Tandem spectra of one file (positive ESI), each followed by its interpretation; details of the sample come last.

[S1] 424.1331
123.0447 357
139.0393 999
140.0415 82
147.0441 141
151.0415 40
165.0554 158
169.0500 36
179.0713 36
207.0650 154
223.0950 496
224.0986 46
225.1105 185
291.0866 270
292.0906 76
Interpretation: Ranked ion formulas (unconfirmed): C22H22N3O4S+, score 0.16. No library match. Retention time: 1.6 min.

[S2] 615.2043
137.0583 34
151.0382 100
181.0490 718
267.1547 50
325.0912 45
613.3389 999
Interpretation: Best ion formula, uncertain: C31H35O13+. A better scan would help confirm this. Retention time: 3.4 min.

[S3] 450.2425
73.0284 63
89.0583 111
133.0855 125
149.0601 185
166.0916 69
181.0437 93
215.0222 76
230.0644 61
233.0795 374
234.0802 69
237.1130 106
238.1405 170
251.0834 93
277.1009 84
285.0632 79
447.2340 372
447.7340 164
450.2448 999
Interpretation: By mass alone: 89.0583 C4H9O2+, 73.0284 C3H5O2+. Possible markers: 89.0583 (polyethylene glycol unit). Formula: undetermined. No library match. Retention time: 3.8 min.

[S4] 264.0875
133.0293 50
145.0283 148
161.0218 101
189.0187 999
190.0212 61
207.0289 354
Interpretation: Ranked ion formulas (unconfirmed): C13H14NO5+, score 0.88. The first would be C13H13NO5 as [M+H]+. If C13H14NO5+: assigned ions: 207.0289 C10H7O5+, 161.0218 C9H5O3+, 145.0283 C9H5O2+, 133.0293 C8H5O2+. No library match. Retention time: 4.1 min.

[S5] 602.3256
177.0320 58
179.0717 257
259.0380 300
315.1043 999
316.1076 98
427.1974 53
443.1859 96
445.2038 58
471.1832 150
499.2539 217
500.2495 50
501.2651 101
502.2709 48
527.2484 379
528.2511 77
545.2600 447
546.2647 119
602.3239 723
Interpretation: Ranked ion formulas (unconfirmed): C40H44NO4+, score 0.14. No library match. Retention time: 8.3 min.

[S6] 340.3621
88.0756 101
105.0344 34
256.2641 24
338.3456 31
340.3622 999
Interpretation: Ion C22H46NO+, likely [M+H]+ of C22H45NO; structure open. A better scan would help confirm this. Confidence 0.89. Retention time: 9.5 min.
Structure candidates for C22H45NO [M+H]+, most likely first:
N-octadecylbutanamide, CCCCCCCCCCCCCCCCCCNC(=O)CCC, p=10%
4-octadecylmorpholine, CCCCCCCCCCCCCCCCCCN1CCOCC1, p=5%
2-methyl-N-octadecylpropanamide, CCCCCCCCCCCCCCCCCCNC(=O)C(C)C, p=3%
none of these, p=82%
Annotated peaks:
256.2641 = C16H34NO+
88.0756 = C4H10NO+

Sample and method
Species: Homo sapiens
Instrument: maXis
Study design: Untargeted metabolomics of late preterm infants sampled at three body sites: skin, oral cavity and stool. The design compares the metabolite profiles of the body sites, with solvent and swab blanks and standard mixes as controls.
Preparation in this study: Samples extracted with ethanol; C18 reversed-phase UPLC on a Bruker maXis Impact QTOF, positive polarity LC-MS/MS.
This injection: method: C18 RP-UPLC maXis Impact positive mode; clinical group: healthy late preterm infant; material: skin swab
MassIVE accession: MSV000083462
